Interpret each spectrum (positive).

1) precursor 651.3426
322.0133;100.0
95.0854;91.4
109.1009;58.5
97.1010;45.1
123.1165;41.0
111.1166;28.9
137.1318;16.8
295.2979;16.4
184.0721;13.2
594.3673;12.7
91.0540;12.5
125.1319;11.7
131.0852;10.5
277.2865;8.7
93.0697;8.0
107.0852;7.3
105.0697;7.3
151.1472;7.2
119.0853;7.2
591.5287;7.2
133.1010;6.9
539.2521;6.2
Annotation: Low-mass fragments fit 151.1472 C11H19+, 137.1318 C10H17+, 133.1010 C10H13+, 131.0852 C10H11+, 125.1319 C9H17+, 123.1165 C9H15+, 119.0853 C9H11+, 111.1166 C8H15+, 109.1009 C8H13+, 107.0852 C8H11+, 105.0697 C8H9+, 97.1010 C7H13+, 95.0854 C7H11+, 93.0697 C7H9+, 91.0540 C7H7+. It comes off at 3198 s.

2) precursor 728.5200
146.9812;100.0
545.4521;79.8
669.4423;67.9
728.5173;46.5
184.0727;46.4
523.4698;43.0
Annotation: Ion C38H76NNaO8P+, likely [M+Na]+ of C38H76NO8P; structure open. Likely class: Glycerophospholipids. It comes off at 3207 s.
Assigned peaks: 146.9812 C2H5NaO4P+ | 669.4423 C35H67NaO8P+ (loss of C3H9N) | 728.5173 C38H76NNaO8P+ precursor

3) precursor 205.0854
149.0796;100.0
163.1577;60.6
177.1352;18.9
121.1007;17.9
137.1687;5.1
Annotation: Composition C12H13O3+; not identified further. A better scan would help confirm this. Some main peaks are unassigned, so the spectrum may be mixed. It comes off at 3214 s.

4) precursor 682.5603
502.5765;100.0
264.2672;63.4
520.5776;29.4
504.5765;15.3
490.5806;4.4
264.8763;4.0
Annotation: Composition C40H76NO7+; not identified further. A better scan would help confirm this. Some main peaks are unassigned, so the spectrum may be mixed. It comes off at 3223 s.

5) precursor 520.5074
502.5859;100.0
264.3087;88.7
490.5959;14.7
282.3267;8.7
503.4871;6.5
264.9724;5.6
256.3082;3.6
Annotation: Best ion formula, uncertain: C34H66NO2+. A better scan would help confirm this. Some main peaks are unassigned, so the spectrum may be mixed. It comes off at 3237 s.

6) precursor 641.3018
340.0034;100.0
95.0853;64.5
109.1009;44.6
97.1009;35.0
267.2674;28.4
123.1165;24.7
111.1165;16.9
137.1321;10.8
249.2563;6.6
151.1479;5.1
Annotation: Low-mass fragments fit 151.1479 C11H19+, 137.1321 C10H17+, 123.1165 C9H15+, 111.1165 C8H15+, 109.1009 C8H13+, 97.1009 C7H13+, 95.0853 C7H11+. It comes off at 3252 s.

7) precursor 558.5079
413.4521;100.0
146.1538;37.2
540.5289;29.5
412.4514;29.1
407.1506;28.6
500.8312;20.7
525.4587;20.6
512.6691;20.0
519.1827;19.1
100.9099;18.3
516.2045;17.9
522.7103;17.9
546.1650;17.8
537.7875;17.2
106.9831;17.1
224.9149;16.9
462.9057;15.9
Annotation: Best ion formula, uncertain: C33H68NO5+. A better scan would help confirm this. It comes off at 3276 s.

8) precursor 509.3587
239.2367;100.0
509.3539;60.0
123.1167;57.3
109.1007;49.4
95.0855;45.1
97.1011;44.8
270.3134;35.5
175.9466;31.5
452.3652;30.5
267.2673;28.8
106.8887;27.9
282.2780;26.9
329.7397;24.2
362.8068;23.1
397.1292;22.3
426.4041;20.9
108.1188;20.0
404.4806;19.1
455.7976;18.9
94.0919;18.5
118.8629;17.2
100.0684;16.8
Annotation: Low-mass fragments fit 123.1167 C9H15+, 109.1007 C8H13+, 97.1011 C7H13+, 95.0855 C7H11+. It comes off at 3280 s.

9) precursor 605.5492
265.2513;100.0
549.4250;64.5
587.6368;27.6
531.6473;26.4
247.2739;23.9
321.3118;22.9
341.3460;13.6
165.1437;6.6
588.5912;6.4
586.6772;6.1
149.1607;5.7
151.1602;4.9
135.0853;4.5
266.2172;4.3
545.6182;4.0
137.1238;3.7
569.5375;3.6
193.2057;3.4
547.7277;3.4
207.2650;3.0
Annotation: Best ion formula, uncertain: C39H73O4+. It comes off at 3304 s.

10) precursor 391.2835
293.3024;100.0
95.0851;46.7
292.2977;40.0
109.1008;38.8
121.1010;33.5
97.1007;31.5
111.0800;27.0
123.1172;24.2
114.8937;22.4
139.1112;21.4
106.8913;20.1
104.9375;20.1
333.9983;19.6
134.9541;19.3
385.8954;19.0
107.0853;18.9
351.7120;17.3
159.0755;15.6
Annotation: Best ion formula, uncertain: C24H39O4+. It comes off at 3320 s.

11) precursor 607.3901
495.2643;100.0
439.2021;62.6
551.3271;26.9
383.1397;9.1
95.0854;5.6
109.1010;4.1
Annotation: Ion C38H56O4P+, likely [M+H]+ of C38H55O4P; structure open. Likely class: Organic phosphoric acids and derivatives. It comes off at 3323 s.
Candidates for C38H55O4P [M+H]+, with the chance of each: CC(C)(C)c1ccc(OP(=O)(Oc2ccc(C(C)(C)C)cc2C(C)(C)C)Oc2ccc(C(C)(C)C)cc2C(C)(C)C)cc1 (in silico), p=16% | (2-tert-butylphenyl) bis(2,4-ditert-butylphenyl) phosphate, CC(C)(C)c1ccc(OP(=O)(Oc2ccccc2C(C)(C)C)Oc2ccc(C(C)(C)C)cc2C(C)(C)C)c(C(C)(C)C)c1, p=4% | other, p=80%
Assigned peaks: 95.0854 C7H11+ | 109.1010 C8H13+ | 383.1397 C22H24O4P+ | 439.2021 C26H32O4P+ | 495.2643 C30H40O4P+ | 551.3271 C34H48O4P+ (loss of C4H8)

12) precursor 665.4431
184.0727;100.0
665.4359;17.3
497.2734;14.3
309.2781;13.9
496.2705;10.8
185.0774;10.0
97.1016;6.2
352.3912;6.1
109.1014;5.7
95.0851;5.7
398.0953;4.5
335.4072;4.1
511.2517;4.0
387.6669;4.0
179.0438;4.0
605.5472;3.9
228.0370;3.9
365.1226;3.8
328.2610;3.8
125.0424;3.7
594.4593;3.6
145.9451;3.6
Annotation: Low-mass fragments fit 109.1014 C8H13+, 97.1016 C7H13+, 95.0851 C7H11+. It comes off at 3325 s.

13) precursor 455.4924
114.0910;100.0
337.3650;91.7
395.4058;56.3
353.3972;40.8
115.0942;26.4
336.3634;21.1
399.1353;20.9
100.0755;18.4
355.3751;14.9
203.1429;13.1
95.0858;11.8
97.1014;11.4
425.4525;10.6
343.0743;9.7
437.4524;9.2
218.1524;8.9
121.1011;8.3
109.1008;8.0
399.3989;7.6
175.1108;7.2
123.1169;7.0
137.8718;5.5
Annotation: Low-mass fragments fit 123.1169 C9H15+, 121.1011 C9H13+, 109.1008 C8H13+, 97.1014 C7H13+, 95.0858 C7H11+. It comes off at 3326 s.

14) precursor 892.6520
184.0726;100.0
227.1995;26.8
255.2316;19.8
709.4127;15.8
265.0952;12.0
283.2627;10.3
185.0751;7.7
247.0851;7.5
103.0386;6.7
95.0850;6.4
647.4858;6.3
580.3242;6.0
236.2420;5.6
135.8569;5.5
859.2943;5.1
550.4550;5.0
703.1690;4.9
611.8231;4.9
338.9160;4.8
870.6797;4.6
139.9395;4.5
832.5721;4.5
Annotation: Low-mass fragments fit 103.0386 C4H7O3+, 95.0850 C7H11+. It comes off at 3343 s.

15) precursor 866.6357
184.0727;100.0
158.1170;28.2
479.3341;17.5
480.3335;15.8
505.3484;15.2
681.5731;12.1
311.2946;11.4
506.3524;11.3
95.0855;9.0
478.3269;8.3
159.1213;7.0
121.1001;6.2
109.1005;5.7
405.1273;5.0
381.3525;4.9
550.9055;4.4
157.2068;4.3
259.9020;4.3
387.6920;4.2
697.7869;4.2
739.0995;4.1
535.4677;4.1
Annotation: Low-mass fragments fit 109.1005 C8H13+, 95.0855 C7H11+. It comes off at 3351 s.

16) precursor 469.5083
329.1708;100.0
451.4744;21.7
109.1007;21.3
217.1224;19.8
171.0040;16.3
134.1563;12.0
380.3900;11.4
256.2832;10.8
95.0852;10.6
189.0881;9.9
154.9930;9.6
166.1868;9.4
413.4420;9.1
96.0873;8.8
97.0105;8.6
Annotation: Best ion formula, uncertain: C30H65N2O+. A better scan would help confirm this. It comes off at 3364 s.

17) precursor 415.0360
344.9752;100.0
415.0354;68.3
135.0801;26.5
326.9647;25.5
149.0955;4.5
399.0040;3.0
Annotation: Likely inorganic or metal-containing ion. A better scan would help confirm this. It comes off at 3377 s.

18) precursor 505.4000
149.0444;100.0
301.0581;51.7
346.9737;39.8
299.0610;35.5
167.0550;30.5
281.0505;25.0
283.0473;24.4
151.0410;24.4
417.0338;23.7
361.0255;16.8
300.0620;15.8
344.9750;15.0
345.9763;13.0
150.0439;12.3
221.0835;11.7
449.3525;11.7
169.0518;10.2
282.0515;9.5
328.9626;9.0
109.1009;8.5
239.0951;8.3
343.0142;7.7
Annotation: Low-mass fragments fit 109.1009 C8H13+. It comes off at 3378 s.

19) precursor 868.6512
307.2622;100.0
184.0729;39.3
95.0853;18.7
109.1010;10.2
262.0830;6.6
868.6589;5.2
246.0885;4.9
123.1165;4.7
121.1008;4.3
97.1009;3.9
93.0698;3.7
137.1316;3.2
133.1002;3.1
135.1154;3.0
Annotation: Low-mass fragments fit 109.1010 C8H13+, 95.0853 C7H11+. It comes off at 3382 s.

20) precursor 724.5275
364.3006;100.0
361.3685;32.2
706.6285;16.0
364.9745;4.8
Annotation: Composition C41H75NO7P+; not identified further. Likely class: Glycerophospholipids. A better scan would help confirm this. It comes off at 3390 s.
Assigned peaks: 364.3006 C26H38N+

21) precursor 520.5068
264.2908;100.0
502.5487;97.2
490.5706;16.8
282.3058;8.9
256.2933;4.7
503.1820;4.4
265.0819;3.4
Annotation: Composition C34H66NO2+; not identified further. A better scan would help confirm this. Some main peaks are unassigned, so the spectrum may be mixed. It comes off at 3413 s.

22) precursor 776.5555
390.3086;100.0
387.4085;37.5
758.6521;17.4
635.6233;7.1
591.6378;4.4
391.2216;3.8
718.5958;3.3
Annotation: Best ion formula, uncertain: C45H79NO7P+. Some main peaks are unassigned, so the spectrum may be mixed. It comes off at 3439 s.

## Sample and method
Organism: Homo sapiens
MS platform: LTQ Orbitrap Velos
Time: 12 h
Material: primary lung fibroblasts
Method: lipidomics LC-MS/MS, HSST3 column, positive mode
Treatment: icMERS-CoV infection
Dataset: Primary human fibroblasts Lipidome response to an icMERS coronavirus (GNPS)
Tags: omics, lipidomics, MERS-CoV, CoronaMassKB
